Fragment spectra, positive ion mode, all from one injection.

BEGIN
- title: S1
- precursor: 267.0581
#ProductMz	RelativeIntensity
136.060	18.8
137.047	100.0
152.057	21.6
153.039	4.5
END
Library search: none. Formula candidates: C11H11N2O6+, score 0.10. Eluted at 0.4 min.

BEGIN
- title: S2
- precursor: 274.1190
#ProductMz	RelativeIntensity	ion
159.085	5.4
198.962	5.3
213.081	5.3
214.096	19.4	C12H12N3O+ (loss of C2H4O2)
215.104	43.8
216.109	11.0
228.116	17.3
229.119	6.8
259.090	5.5
274.120	100.0	C14H16N3O3+ precursor
END
Tentative composition C14H16N3O3+. Eluted at 0.7 min.

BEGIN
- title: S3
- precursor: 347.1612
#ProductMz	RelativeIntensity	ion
227.121	42.0
228.104	26.7
255.090	30.6
255.116	54.6
273.122	58.8	C15H17N2O3+ (loss of C3H6O2)
274.094	13.3
287.139	100.0	C16H19N2O3+ (loss of C2H4O2)
288.124	28.8	C16H18NO4+ (loss of C2H5NO)
315.135	13.7	C17H19N2O4+ (loss of CH4O)
329.150	15.8	C18H21N2O4+ (loss of H2O)
END
Likely formula C18H22N2O5 ([M+H]+, ion C18H23N2O5+). A better scan would help confirm this. Eluted at 2.9 min.

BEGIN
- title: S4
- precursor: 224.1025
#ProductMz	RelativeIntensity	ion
123.054	15.4	C6H7N2O+
136.085	99.6	C7H10N3+ (loss of C3H4O3)
137.094	12.6
141.066	14.8	C6H9N2O2+ (loss of C4H5NO)
149.056	22.5
152.073	16.9
164.081	100.0	C8H10N3O+ (loss of C2H4O2)
165.075	14.6
196.107	15.8	C9H14N3O2+ (loss of CO)
224.105	38.2
END
Tentative composition C10H14N3O3+. Eluted at 3.0 min.

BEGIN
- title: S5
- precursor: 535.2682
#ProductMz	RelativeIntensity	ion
255.211	9.8	C19H27+
256.209	4.0
273.221	12.2	C19H29O+
274.232	5.5
453.300	5.3
455.312	100.0	C27H44NaO4+ (loss of SO3)
456.315	32.0
457.319	6.7
END
Tentative composition C27H44NaO7S+. Eluted at 5.9 min.

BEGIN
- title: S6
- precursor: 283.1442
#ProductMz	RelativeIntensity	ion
196.110	13.7	C14H14N+ (loss of C3H5NO2)
197.110	15.8
222.095	12.0
223.099	23.2
225.101	82.2	C14H13N2O+ (loss of C3H6O)
226.107	16.6
239.101	14.5
240.121	31.3
253.096	100.0	C15H13N2O2+ (loss of C2H6)
254.108	15.6
END
Likely formula C17H18N2O2 ([M+H]+, ion C17H19N2O2+). Eluted at 6.7 min.

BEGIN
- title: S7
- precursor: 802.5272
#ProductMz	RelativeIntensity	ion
146.982	25.7	C2H5NaO4P+
184.074	100.0
185.076	8.3
619.471	14.5
743.462	5.7	C41H69NaO8P+ (loss of C3H9N)
802.532	8.7	C44H78NNaO8P+ precursor
END
Tentative composition C44H78NNaO8P+. A better scan would help confirm this. Eluted at 8.8 min.

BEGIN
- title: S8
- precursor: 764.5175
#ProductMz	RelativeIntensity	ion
146.983	4.9	C4H4O4P+
164.007	4.6
184.073	100.0	C5H15NO4P+
185.077	10.0
354.276	4.5
623.510	18.6
624.493	13.1
END
Likely formula C43H74NO8P ([M+H]+, ion C43H75NO8P+). Eluted at 9.2 min.

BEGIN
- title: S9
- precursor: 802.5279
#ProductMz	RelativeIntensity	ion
146.981	12.6	C2H5NaO4P+
184.074	23.5
226.949	44.8
362.925	13.5
597.493	12.6
619.467	51.7
620.475	23.5
743.462	56.1	C41H69NaO8P+ (loss of C3H9N)
744.464	18.6
802.530	100.0	C44H78NNaO8P+ precursor
END
Likely formula C44H78NO8P ([M+Na]+, ion C44H78NNaO8P+). Likely class: Glycerophospholipids. A better scan would help confirm this. Eluted at 10.9 min.

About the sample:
Source given for the study: animalia
MS platform: maXis
Preparation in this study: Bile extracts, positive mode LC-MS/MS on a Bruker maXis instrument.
Material: bile
Method: positive mode LC-MS/MS, maXis
Study: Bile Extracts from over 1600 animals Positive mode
Keywords: Bile Acids, Animals, Bile Salts
